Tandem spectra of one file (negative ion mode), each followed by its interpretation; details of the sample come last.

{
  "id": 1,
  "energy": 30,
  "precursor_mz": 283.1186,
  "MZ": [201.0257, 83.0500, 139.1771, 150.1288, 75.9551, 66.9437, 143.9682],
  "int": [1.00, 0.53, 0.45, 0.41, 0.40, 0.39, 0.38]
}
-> Ion formula C14H19O6-; adduct and structure open. A better scan would help confirm this. The spectrum may be mixed. It comes off at 1750 s.

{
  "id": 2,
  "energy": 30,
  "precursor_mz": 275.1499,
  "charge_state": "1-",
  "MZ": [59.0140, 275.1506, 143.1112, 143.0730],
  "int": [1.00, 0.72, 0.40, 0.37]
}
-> Ion C13H23O6-, likely [M-H]- of C13H24O6; structure open. Estimated probability 0.72. It comes off at 1750 s.

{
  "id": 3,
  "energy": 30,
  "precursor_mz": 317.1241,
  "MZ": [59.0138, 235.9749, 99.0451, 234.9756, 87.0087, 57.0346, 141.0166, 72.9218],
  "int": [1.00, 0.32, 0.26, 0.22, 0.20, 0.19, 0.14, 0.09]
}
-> Tentative composition C14H21O8-. A better scan would help confirm this. Estimated probability 0.83. The spectrum may be mixed. It comes off at 1750 s.

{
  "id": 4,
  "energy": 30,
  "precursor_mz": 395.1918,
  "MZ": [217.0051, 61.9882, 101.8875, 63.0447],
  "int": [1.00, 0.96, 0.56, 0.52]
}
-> Tentative composition C17H31O10-. Another ion of the same compound would help confirm this. Some main peaks are unassigned, so the spectrum may be mixed. The spectrum may be mixed. It comes off at 1750 s.

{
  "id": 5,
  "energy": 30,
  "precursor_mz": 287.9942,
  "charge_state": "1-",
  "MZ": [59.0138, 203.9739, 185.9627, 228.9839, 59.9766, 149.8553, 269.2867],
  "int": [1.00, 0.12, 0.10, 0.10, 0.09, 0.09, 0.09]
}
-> Tentative formulas, best first: C8H8N3O5P2- (score 0.47, explains 68%); C6H11NO8PS- (score 0.11, explains 68%). It comes off at 1751 s.

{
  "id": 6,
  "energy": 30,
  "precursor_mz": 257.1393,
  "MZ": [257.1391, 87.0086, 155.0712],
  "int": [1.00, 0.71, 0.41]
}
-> Ion formula C13H21O5-; adduct and structure open. A better scan would help confirm this. Estimated probability 0.93. The spectrum may be mixed. It comes off at 1751 s.

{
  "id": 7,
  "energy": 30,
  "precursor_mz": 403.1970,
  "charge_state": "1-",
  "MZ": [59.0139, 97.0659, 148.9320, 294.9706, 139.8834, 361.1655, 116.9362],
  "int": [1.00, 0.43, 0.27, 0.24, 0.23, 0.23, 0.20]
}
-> Tentative composition C19H31O9-. Estimated probability 0.65. The spectrum may be mixed. It comes off at 1751 s.

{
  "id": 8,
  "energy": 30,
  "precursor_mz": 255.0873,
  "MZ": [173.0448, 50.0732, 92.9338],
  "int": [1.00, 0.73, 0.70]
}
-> Tentative composition C12H15O6-. The spectrum may be mixed. It comes off at 1751 s.

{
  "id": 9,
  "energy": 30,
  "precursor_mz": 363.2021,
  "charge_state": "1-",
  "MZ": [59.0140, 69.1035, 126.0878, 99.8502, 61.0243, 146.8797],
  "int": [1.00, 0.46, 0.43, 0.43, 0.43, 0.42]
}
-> Tentative composition C17H31O8-. Some main peaks are unassigned, so the spectrum may be mixed. The spectrum may be mixed. It comes off at 1751 s.

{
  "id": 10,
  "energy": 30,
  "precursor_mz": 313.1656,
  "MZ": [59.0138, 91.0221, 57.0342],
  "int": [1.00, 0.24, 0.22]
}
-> Tentative composition C16H25O6-. A better scan would help confirm this. Estimated probability 0.86. The spectrum may be mixed. It comes off at 1751 s.

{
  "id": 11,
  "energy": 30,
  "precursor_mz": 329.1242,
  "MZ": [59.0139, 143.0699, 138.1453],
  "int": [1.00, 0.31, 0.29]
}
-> Tentative composition C15H21O8-. A better scan would help confirm this. Estimated probability 0.88. The spectrum may be mixed. It comes off at 1751 s.

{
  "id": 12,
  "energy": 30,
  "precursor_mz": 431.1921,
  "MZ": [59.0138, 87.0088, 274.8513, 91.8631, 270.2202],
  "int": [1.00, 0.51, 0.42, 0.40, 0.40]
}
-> Tentative composition C20H31O10-. Estimated probability 0.54. The spectrum may be mixed. It comes off at 1751 s.

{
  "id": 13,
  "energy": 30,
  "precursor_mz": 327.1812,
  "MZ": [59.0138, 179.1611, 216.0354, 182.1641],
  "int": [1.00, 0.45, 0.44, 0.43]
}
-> Tentative composition C17H27O6-. The spectrum may be mixed. It comes off at 1751 s.

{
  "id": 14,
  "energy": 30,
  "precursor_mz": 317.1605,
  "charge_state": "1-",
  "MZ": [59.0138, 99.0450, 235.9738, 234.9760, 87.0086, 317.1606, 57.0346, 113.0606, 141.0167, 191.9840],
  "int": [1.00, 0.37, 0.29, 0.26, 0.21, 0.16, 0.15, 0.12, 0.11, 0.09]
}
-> Fragments: 99.0450 C5H7O2-, 87.0086 C3H3O3-, 59.0138 C2H3O2-. Tentative composition C15H25O7-. Estimated probability 0.84. It comes off at 1752 s.

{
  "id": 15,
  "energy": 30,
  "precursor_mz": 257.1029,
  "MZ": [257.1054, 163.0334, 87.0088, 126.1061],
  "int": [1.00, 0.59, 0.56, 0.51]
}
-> Ion formula C12H17O6-; adduct and structure open. A better scan would help confirm this. The spectrum may be mixed. It comes off at 1752 s.

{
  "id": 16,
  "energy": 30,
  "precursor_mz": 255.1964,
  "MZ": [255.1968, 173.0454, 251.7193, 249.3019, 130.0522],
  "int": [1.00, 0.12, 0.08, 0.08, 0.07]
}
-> Tentative composition C15H27O3-. The spectrum may be mixed. It comes off at 1752 s.

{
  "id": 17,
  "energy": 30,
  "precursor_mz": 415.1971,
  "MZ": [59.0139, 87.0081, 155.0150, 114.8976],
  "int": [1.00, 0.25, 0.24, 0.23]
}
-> Assigned ions: 87.0081 C3H3O3-, 59.0139 C2H3O2-. Tentative composition C20H31O9-. Estimated probability 0.64. The spectrum may be mixed. It comes off at 1752 s.

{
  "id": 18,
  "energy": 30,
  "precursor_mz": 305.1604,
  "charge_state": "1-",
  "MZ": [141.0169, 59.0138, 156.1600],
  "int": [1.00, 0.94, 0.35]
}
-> Ion formula C14H25O7-; adduct and structure open. Another ion of the same compound would help confirm this. Some main peaks are unassigned, so the spectrum may be mixed. The spectrum may be mixed. It comes off at 1752 s.

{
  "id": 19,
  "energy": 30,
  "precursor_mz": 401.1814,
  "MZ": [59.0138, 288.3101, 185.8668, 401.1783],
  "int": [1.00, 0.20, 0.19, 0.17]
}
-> Tentative composition C19H29O9-. Estimated probability 0.69. The spectrum may be mixed. It comes off at 1752 s.

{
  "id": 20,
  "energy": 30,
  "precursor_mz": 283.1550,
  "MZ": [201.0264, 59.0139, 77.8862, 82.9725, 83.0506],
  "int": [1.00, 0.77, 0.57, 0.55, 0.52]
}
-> Tentative composition C15H23O5-. The spectrum may be mixed. It comes off at 1752 s.

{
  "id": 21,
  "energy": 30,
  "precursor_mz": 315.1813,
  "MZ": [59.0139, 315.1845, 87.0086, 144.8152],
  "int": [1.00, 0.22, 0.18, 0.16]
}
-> Tentative composition C16H27O6-. Estimated probability 0.87. The spectrum may be mixed. It comes off at 1752 s.

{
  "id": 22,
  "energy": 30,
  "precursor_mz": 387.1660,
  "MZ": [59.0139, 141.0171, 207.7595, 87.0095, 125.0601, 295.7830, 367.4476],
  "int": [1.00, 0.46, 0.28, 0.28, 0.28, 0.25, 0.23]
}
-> Ion formula C18H27O9-; adduct and structure open. A better scan would help confirm this. Estimated probability 0.93. The spectrum may be mixed. It comes off at 1752 s.

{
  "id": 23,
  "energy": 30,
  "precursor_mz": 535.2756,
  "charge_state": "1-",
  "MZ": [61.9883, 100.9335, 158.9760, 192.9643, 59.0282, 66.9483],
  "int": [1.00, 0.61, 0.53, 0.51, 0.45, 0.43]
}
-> Tentative composition C25H43O12-. Another ion of the same compound would help confirm this. Some main peaks are unassigned, so the spectrum may be mixed. It comes off at 1752 s.

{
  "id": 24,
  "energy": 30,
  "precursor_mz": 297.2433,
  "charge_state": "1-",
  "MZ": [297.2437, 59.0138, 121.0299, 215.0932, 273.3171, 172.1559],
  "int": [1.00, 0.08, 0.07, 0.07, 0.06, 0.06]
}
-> Ion formula C18H33O3-; adduct and structure open. It comes off at 1753 s.

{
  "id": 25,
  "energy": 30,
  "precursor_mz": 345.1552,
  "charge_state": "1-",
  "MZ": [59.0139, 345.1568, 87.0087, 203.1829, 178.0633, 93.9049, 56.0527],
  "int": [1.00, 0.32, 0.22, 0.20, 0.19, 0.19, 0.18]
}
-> Tentative composition C16H25O8-. Estimated probability 0.59. It comes off at 1753 s.

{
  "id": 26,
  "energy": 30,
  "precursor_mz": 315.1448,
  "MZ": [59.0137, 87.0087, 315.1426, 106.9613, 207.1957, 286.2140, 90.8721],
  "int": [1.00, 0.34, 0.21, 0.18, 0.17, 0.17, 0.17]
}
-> Ion formula C15H23O7-; adduct and structure open. A better scan would help confirm this. Estimated probability 0.91. It comes off at 1753 s.

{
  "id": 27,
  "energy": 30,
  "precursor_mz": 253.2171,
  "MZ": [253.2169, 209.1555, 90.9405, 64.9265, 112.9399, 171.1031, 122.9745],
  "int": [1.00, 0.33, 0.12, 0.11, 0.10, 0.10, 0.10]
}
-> Ion C16H29O2-, likely [M-H]- of C16H30O2; structure open. It comes off at 1753 s.

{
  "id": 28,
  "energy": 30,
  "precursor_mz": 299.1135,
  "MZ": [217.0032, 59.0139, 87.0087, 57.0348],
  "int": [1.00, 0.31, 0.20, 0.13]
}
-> Tentative composition C14H19O7-. Another ion of the same compound would help confirm this. The spectrum may be mixed. It comes off at 1753 s.

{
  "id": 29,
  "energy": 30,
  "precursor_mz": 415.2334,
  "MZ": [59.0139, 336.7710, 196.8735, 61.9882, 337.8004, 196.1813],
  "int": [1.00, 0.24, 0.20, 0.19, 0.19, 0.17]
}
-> Tentative composition C21H35O8-. Estimated probability 0.61. The spectrum may be mixed. It comes off at 1753 s.

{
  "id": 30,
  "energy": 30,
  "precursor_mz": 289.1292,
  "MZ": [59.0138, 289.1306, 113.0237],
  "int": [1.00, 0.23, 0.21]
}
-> Ion formula C13H21O7-; adduct and structure open. A better scan would help confirm this. Estimated probability 0.96. It comes off at 1754 s.

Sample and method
Organism: Caenorhabditis elegans
MS platform: Thermo Orbitrap ID-X Tribrid
Study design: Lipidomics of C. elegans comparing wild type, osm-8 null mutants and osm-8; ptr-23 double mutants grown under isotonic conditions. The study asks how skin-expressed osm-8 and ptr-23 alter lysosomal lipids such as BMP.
Method: negative mode lipidomics, C18
Material: whole worms (day 1 adults)
Time: day 1 adult
Genotype: osm-8(dr170) mutant
Medium: NGM plates with OP50, 51 mM NaCl
Study: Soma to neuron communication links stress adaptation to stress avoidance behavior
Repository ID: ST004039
